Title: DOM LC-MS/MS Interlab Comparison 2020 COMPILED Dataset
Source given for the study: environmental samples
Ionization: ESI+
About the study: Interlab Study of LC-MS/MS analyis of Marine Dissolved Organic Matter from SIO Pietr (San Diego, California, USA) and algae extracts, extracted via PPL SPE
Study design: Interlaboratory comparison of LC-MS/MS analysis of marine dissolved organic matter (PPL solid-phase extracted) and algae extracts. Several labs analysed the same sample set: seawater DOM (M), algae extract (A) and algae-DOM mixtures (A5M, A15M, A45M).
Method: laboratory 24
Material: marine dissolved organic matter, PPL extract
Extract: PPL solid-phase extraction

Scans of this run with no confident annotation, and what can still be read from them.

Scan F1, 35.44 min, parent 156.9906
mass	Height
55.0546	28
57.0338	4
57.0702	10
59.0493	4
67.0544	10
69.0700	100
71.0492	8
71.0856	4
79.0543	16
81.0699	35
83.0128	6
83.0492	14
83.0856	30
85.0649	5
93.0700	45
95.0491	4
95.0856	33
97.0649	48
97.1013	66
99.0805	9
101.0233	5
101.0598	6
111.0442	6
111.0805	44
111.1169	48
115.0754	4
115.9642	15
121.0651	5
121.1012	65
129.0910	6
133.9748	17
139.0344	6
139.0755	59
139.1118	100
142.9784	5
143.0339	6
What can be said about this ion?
By mass alone: 83.0128 C4H3O2+.

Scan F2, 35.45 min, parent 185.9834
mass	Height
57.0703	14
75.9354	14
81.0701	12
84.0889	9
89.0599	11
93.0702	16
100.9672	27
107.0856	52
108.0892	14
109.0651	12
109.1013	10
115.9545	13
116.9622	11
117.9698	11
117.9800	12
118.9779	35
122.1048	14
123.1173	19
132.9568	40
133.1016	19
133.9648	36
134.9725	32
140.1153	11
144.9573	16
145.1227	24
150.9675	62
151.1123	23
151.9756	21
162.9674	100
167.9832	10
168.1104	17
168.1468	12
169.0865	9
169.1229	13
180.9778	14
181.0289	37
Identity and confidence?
Not annotated.

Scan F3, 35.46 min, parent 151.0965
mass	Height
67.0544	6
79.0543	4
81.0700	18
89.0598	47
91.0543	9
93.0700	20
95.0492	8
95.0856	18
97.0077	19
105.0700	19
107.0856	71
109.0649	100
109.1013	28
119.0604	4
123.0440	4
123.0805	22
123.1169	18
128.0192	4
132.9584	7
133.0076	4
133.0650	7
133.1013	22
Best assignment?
C6H15O4+; most likely C6H14O4 as [M+H]+. No structure assigned. Some main peaks are unassigned, so the spectrum may be mixed.
